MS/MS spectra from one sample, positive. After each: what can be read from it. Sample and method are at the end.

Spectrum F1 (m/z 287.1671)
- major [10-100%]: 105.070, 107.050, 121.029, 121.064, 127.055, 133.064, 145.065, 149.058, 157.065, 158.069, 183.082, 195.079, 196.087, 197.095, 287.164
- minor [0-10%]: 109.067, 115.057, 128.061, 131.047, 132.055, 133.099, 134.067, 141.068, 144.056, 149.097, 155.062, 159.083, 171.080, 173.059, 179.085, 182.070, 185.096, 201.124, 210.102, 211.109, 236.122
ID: [M+H]+ of C18H22O3; best candidate, uncertain: CC12CCC3c4ccc(O)cc4C(=O)CC3C1CCC2O. Class: Steroids and steroid derivatives. Eluted at 4.1 min.
Peaks: 287.164 C18H23O3+ precursor; 211.109 C15H15O+ (loss of C3H8O2); 197.095 C14H13O+ (loss of C4H10O2); 185.096 C13H13O+; 183.082 C13H11O+; 173.059 C11H9O2+; 171.080 C12H11O+; 157.065 C11H9O+; 149.097 C10H13O+; 149.058 C9H9O2+; 145.065 C10H9O+; 141.068 C11H9+; 133.099 C10H13+; 133.064 C9H9O+; 131.047 C9H7O+; 127.055 C10H7+; 121.064 C8H9O+; 121.029 C7H5O2+; 107.050 C7H7O+; 105.070 C8H9+
Structure candidates for C18H22O3 [M+H]+, most likely first: CC12CCC3c4ccc(O)cc4C(=O)CC3C1CCC2O (51%); something else (49%)

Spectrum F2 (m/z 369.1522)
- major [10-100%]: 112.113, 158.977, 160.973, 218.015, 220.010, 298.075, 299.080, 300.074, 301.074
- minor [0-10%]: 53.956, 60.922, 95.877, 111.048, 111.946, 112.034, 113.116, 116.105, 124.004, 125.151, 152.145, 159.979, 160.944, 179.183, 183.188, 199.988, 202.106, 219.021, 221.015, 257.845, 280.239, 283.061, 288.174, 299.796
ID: [M+H]+ of C19H26Cl2N2O, probably CN(C(=O)Cc1ccc(Cl)c(Cl)c1)C1CCCCC1N1CCCC1. Eluted at 4.1 min.
Peaks: 298.075 C15H18Cl2NO+ (loss of C4H9N); 283.061 C15H17Cl2O+ (loss of C4H10N2); 218.015 C9H10Cl2NO+; 158.977 C7H5Cl2+; 152.145 C10H18N+; 112.113 C7H14N+
Structure candidates for C19H26Cl2N2O [M+H]+, most likely first: CN(C(=O)Cc1ccc(Cl)c(Cl)c1)C1CCCCC1N1CCCC1 (89%); something else (11%)

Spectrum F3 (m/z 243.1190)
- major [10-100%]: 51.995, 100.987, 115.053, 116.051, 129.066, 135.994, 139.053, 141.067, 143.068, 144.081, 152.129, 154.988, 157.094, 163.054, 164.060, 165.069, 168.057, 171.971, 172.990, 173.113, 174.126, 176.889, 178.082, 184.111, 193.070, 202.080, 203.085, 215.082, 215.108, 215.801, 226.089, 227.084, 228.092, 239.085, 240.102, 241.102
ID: Tentative composition C19H15+. This scan alone may not settle the call. Much of the strong signal is not assigned to this ion. Eluted at 4.2 min.

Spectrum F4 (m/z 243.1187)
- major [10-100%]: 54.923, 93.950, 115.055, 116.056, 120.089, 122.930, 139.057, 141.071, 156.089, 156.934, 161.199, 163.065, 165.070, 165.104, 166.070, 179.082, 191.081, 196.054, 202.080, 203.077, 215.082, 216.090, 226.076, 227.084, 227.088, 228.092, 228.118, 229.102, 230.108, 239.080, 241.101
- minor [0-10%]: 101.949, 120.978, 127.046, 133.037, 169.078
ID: Tentative composition C19H15+. Eluted at 4.2 min.

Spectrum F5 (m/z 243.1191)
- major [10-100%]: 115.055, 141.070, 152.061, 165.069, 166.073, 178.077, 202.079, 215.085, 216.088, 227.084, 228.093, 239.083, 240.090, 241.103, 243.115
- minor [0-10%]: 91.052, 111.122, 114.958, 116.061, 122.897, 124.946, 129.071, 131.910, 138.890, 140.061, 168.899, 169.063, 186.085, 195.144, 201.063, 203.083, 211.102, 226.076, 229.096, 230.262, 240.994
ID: Tentative composition C19H15+. Eluted at 4.3 min.
Peaks: 243.115 C19H15+ precursor; 227.084 C18H11+ (loss of CH4); 215.085 C17H11+ (loss of C2H4); 203.083 C16H11+ (loss of C3H4); 165.069 C13H9+ (loss of C6H6); 141.070 C11H9+; 129.071 C10H9+; 115.055 C9H7+

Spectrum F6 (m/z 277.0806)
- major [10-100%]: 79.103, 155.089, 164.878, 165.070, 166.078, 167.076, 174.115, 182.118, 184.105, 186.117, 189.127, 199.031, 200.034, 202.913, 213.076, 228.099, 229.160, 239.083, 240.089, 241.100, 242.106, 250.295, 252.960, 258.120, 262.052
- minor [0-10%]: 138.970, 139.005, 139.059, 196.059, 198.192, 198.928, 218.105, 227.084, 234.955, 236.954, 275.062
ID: Tentative composition C19H14Cl+. Much of the strong signal is not assigned to this ion. Eluted at 4.3 min.

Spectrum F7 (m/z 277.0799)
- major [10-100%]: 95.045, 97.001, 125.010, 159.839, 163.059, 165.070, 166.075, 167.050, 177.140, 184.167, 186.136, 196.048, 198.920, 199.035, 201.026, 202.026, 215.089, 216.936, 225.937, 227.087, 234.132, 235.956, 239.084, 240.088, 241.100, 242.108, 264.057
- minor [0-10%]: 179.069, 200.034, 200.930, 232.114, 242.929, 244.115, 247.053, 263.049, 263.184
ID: Tentative composition C11H12F3N2O3+. Eluted at 4.4 min.
Peaks: 239.084 C11H12FN2O3+ (loss of F2); 201.026 C8H4F3N2O+ (loss of C3H8O2); 199.035 C10H6F3O+ (loss of CH6N2O2)
Structure candidates for C11H11F3N2O3 [M+H]+, most likely first: Flutamide, CC(C)C(=O)Nc1ccc([N+](=O)[O-])c(C(F)(F)F)c1 (26%); something else (74%)

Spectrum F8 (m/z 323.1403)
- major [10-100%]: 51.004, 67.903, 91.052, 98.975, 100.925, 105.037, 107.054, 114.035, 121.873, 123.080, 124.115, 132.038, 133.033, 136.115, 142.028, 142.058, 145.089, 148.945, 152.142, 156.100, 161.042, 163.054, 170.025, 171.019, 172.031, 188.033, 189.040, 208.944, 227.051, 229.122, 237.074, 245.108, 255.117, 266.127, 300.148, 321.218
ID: [M+H]+ of C19H18N2O3; best candidate, uncertain: Tyrphostin ag 555, N#CC(=Cc1ccc(O)c(O)c1)C(=O)NCCCc1ccccc1. Much of the strong signal is not assigned to this ion. Eluted at 4.4 min.

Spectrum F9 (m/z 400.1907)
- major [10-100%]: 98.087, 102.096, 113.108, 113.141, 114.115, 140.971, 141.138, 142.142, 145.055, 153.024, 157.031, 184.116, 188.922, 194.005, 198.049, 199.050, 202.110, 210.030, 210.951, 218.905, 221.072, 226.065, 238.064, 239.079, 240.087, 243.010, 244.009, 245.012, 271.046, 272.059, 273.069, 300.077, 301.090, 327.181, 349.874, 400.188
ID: [M+H]+ of C22H29N3S2; best candidate, uncertain: thiethylperazine, CCSc1ccc2c(c1)N(CCCN1CCN(C)CC1)c1ccccc1S2. Class: Benzothiazines. Eluted at 4.4 min.
Peaks: 400.188 C22H30N3S2+ precursor; 240.087 C12H18NS2+; 184.116 C10H18NS+; 141.138 C8H17N2+; 113.108 C6H13N2+
Structure candidates for C22H29N3S2 [M+H]+, most likely first: thiethylperazine, CCSc1ccc2c(c1)N(CCCN1CCN(C)CC1)c1ccccc1S2 (58%); CN1CCN(CCCN2c3ccccc3Sc3cc(CCS)ccc32)CC1 (4%); something else (38%)

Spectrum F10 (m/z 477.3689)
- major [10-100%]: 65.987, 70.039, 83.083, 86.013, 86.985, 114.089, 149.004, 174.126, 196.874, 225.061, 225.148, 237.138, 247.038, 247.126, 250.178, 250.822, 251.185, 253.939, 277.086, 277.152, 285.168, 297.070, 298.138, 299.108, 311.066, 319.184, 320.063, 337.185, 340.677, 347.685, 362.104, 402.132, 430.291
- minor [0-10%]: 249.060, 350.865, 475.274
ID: Tentative composition C28H49N2O4+. Much of the strong signal is not assigned to this ion. Eluted at 4.7 min.

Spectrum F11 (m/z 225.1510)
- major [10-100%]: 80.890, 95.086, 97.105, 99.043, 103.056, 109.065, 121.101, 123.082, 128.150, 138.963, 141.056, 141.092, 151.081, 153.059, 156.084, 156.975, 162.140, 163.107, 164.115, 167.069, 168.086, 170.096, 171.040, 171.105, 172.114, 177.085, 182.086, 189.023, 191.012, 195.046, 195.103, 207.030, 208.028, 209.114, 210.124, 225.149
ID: Tentative composition C13H21O3+. This scan alone may not settle the call. Much of the strong signal is not assigned to this ion. Eluted at 4.7 min.

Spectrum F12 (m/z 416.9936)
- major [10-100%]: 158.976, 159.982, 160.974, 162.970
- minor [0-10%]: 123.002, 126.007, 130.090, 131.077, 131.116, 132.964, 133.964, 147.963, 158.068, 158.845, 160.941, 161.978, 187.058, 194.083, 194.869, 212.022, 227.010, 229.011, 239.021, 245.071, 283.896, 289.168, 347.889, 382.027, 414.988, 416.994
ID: Reads as inorganic or metal-containing ion. Eluted at 4.9 min.

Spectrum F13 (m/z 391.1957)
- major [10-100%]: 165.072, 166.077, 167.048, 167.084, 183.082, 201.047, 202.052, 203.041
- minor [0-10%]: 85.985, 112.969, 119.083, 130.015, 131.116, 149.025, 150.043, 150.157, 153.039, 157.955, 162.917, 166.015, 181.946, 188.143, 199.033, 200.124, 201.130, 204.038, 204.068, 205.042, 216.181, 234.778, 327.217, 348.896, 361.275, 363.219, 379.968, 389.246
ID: [M+H]+ of C25H27ClN2; best candidate, uncertain: Meclizine, Cc1cccc(CN2CCN(C(c3ccccc3)c3ccc(Cl)cc3)CC2)c1. Eluted at 4.9 min.
Peaks: 201.047 C13H10Cl+; 188.143 C13H18N+; 167.084 C13H11+
Structure candidates for C25H27ClN2 [M+H]+, most likely first: Meclizine, Cc1cccc(CN2CCN(C(c3ccccc3)c3ccc(Cl)cc3)CC2)c1 (58%); something else (42%)

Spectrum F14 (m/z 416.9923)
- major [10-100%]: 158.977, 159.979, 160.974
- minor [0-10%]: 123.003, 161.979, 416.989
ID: Reads as inorganic or metal-containing ion. Eluted at 4.9 min.

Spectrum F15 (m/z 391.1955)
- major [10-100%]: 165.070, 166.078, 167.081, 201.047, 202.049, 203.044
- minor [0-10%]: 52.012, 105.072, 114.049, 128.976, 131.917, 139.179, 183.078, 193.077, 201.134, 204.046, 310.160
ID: [M+H]+ of C25H27ClN2, probably Meclizine, Cc1cccc(CN2CCN(C(c3ccccc3)c3ccc(Cl)cc3)CC2)c1. Eluted at 4.9 min.
Peaks: 201.047 C13H10Cl+; 165.070 C13H9+
Structure candidates for C25H27ClN2 [M+H]+, most likely first: Meclizine, Cc1cccc(CN2CCN(C(c3ccccc3)c3ccc(Cl)cc3)CC2)c1 (85%); Cc1ccccc1CN1CCN(C(c2ccccc2)c2ccc(Cl)cc2)CC1 (3%); something else (12%)

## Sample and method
MS platform: maXis
Extract: methanol
Dose: 10 µM
Run type: standard
Project: NIH Pharmacologically Active Library
